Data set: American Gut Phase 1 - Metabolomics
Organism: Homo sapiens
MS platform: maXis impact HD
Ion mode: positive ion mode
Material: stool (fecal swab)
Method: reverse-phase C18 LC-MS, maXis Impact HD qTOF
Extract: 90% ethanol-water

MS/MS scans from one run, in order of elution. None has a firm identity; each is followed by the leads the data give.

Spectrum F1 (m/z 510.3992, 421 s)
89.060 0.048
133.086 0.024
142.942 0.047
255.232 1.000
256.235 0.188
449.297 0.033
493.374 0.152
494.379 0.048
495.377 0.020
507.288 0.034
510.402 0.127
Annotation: Tentatively CCCCCCCCCCCCCC(=O)OCCOCCOCCOCCOCCOCCO or a related isomer (C26H52O8, [M+NH4]+). Class: Fatty Acyls.
Fragment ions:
510.402 C26H56NO8+ (precursor)
493.374 C26H53O8+ loss of NH3
255.232 C16H31O2+
89.060 C4H9O2+
Structure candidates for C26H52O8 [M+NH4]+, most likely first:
0.59 CCCCCCCCCCCCCC(=O)OCCOCCOCCOCCOCCOCCO
0.41 not listed

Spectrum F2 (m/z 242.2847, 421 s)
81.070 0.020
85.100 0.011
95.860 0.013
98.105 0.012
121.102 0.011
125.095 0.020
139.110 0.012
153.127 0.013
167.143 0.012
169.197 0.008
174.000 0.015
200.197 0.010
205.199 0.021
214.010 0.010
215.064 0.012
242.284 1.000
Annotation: The ion is C16H36N+. This scan alone may not settle the call.

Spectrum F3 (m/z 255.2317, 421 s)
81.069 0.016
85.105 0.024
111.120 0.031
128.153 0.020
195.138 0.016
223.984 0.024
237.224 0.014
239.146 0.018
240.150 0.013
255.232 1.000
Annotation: The ion is C16H31O2+. This scan alone may not settle the call.

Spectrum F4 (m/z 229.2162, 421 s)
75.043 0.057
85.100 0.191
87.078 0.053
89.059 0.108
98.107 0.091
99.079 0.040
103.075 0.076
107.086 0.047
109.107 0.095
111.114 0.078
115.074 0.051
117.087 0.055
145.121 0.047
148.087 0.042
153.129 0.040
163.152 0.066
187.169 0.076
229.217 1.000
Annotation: Best ion formula, uncertain: C14H29O2+.

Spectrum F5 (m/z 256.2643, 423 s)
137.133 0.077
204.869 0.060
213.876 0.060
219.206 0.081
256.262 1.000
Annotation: The ion is C16H34NO+. This scan alone may not settle the call.

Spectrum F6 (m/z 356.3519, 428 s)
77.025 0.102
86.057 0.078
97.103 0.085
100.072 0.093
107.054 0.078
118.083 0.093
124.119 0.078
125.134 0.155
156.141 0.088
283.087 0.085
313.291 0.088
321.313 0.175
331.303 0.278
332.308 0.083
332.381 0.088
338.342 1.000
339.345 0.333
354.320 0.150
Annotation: Best ion formula, uncertain: C22H46NO2+.

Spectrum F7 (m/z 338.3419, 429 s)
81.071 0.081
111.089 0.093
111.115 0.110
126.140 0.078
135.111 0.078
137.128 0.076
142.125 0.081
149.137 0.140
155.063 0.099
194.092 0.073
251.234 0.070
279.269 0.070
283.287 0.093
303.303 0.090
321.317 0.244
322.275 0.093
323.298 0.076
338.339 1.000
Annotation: Best ion formula, uncertain: C22H44NO+.

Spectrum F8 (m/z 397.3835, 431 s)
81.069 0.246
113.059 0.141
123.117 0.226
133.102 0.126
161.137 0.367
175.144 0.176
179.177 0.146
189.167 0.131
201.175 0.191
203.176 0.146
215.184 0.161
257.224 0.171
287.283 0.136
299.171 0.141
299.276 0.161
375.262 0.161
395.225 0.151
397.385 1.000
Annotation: Best ion formula, uncertain: C29H49+. This scan alone may not settle the call.

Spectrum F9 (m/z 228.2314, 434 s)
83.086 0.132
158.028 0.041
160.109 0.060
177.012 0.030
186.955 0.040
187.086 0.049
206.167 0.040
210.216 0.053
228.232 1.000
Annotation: Best ion formula, uncertain: C14H30NO+. This scan alone may not settle the call.

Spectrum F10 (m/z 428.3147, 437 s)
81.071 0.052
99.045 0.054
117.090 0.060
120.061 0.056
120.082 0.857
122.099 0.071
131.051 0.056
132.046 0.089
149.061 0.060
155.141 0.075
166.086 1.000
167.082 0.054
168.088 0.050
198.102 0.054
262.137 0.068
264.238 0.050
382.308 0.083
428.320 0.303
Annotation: C27H42NO3+; most likely C27H41NO3 as [M+H]+. No structure assigned. This scan alone may not settle the call.
Fragment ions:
428.320 C27H42NO3+ (precursor)
166.086 C9H12NO2+
117.090 C6H13O2+

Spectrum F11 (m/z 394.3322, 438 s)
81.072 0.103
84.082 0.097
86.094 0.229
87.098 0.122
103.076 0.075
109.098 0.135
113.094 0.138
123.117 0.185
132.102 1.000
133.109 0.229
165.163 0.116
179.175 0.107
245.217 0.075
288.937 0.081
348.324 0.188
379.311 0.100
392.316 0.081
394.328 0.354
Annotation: A weak lead: FA 18:2 amide of leucine, C24H43NO3, [M+H]+.
Fragment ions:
394.328 C24H44NO3+ (precursor)
348.324 C23H42NO+ loss of CH2O2
165.163 C12H21+
132.102 C6H14NO2+
123.117 C9H15+
103.076 C5H11O2+

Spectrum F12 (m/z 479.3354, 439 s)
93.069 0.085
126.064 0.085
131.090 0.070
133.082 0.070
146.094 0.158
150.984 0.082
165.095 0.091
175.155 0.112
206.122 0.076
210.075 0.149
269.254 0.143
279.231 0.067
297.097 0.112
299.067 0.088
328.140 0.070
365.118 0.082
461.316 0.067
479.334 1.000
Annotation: Best ion formula, uncertain: C28H47O6+. This scan alone may not settle the call.

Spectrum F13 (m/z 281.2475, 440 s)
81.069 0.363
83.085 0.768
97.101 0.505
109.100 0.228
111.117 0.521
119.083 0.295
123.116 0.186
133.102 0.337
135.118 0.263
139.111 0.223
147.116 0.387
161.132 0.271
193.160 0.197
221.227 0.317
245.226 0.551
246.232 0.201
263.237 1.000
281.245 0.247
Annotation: C18H33O2+; most likely C18H32O2 as [M+H]+. No structure assigned. Class: Fatty Acyls.
Fragment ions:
281.245 C18H33O2+ (precursor)
263.237 C18H31O+ loss of H2O
245.226 C18H29+ loss of 2 H2O
147.116 C11H15+ loss of C7H18O2
139.111 C9H15O+ loss of C9H18O
123.116 C9H15+ loss of C9H18O2
111.117 C8H15+ loss of C10H18O2
97.101 C7H13+ loss of C11H20O2
83.085 C6H11+ loss of C12H22O2
81.069 C6H9+

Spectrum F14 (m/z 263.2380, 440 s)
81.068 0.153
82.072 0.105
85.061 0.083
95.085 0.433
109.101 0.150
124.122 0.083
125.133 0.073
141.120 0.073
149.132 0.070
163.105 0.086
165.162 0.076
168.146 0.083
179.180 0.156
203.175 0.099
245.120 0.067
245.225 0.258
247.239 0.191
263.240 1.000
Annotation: Fragments with one fitting formula: 149.132 C11H17+, 109.101 C8H13+.

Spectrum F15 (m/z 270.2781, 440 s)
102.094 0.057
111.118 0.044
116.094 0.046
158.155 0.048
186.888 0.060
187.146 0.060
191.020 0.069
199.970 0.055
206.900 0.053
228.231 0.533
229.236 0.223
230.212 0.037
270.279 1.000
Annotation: C17H36NO+; most likely C17H35NO as [M+H]+. No structure assigned. This scan alone may not settle the call.
Fragment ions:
270.279 C17H36NO+ (precursor)
228.231 C14H30NO+ loss of C3H6

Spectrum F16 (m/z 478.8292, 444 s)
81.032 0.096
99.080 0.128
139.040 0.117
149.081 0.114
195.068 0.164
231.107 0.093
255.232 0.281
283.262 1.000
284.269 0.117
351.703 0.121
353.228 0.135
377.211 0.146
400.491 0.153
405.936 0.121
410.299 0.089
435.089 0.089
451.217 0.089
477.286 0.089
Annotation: Fragments with one fitting formula: 149.081 C7H9N4+, 99.080 C6H11O+.

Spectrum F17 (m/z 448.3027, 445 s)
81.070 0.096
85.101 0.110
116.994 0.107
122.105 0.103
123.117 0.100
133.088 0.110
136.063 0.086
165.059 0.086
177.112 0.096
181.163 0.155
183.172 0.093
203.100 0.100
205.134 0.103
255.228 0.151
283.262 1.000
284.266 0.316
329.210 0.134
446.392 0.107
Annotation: Fragments with one fitting formula: 123.117 C9H15+, 85.101 C6H13+, 81.070 C6H9+.

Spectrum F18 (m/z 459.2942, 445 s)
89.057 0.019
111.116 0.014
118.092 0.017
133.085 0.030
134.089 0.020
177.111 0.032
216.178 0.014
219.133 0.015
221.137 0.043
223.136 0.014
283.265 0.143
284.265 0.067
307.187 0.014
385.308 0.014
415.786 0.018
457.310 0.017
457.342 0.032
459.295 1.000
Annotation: Best ion formula, uncertain: C24H43O8+. This scan alone may not settle the call.

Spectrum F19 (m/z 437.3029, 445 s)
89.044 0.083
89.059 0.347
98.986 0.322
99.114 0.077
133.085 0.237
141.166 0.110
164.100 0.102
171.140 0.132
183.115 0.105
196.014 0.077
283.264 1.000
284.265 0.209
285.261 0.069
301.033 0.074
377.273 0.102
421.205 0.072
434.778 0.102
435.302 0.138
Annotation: Best ion formula, uncertain: C27H42NaO3+. This ion alone may not settle the call.

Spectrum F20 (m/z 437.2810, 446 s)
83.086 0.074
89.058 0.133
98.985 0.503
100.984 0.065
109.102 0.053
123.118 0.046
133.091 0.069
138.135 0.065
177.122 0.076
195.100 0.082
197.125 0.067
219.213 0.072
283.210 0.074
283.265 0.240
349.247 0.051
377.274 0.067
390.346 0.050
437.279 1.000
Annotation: Fragments with one fitting formula: 83.086 C6H11+.

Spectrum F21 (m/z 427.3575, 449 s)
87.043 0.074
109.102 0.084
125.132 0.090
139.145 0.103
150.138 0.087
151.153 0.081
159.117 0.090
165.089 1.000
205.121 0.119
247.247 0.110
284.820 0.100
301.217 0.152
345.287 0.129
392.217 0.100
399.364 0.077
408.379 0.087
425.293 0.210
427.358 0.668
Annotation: Best ion formula, uncertain: C29H47O2+. Some main peaks are unassigned, so the spectrum may be mixed.

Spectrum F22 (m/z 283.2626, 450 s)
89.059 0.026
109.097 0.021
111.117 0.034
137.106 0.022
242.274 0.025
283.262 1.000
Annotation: Best ion formula, uncertain: C18H35O2+. This scan alone may not settle the call.

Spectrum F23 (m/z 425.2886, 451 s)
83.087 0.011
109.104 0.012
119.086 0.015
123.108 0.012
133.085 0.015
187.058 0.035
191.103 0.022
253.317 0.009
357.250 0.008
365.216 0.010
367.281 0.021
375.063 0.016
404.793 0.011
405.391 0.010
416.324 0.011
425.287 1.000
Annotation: Best ion formula, uncertain: C22H42NaO6+. This scan alone may not settle the call.

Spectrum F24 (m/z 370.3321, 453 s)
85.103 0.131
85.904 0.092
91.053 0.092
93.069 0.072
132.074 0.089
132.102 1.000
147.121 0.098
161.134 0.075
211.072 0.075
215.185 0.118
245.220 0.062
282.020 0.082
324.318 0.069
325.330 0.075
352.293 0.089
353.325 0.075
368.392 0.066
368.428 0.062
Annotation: Best ion formula, uncertain: C22H44NO3+.
Fragment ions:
132.102 C6H14NO2+
93.069 C7H9+
91.053 C7H7+

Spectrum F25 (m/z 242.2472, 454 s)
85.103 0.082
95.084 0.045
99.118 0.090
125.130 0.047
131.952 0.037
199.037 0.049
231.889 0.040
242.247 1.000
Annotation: The ion is C15H32NO+. This scan alone may not settle the call.
